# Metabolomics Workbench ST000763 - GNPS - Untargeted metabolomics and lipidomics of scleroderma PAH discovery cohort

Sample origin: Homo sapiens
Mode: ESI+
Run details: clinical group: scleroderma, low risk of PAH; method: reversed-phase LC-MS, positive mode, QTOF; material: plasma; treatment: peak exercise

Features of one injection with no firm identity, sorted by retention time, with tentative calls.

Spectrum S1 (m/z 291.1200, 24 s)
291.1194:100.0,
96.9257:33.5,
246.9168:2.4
Tentative composition C14H20NaO5+. This ion alone may not settle the call.

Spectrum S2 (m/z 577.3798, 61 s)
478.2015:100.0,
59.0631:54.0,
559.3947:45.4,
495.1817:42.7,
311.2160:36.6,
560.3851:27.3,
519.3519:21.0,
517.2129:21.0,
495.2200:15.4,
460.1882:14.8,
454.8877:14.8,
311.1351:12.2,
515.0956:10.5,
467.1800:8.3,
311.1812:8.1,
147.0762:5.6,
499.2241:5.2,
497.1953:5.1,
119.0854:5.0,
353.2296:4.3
By mass alone: 147.0762 C5H11N2O3+, 119.0854 C9H11+.

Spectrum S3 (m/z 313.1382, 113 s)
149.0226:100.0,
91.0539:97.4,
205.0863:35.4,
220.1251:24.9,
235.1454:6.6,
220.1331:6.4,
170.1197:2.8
By mass alone: 91.0539 C7H7+. Tentative formulas, best first: C14H21N2O6+, score 0.35.

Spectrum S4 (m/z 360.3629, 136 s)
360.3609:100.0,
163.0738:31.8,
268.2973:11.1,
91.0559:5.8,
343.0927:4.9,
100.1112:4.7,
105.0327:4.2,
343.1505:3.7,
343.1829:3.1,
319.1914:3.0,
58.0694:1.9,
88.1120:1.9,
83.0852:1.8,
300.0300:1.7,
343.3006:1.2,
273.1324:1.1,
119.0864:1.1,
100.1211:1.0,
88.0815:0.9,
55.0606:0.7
Ion formula C25H46N+; adduct and structure open.

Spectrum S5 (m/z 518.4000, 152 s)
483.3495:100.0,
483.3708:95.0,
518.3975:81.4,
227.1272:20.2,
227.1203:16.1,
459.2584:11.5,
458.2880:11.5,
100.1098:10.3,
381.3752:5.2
Tentative composition C26H57NNaO7+. This ion alone may not settle the call.

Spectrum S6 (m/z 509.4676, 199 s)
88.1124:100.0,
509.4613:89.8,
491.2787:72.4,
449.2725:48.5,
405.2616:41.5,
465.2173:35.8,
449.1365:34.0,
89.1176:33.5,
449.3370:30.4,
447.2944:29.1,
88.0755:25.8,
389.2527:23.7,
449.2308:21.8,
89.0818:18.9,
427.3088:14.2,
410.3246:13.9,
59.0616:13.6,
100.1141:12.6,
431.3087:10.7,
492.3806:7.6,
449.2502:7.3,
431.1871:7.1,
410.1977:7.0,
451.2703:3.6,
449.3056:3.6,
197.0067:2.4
By mass alone: 88.1124 C5H14N+, 88.0755 C4H10NO+.

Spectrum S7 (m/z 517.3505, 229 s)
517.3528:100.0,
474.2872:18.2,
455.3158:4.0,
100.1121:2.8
Tentative composition C29H50NaO6+. This ion alone may not settle the call.

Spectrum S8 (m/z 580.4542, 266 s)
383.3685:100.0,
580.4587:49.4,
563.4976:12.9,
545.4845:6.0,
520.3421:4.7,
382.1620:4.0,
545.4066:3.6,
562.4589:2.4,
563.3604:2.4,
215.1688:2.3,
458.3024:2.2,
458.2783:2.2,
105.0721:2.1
Tentative formulas, best first: C34H62NO6+, score 0.08.
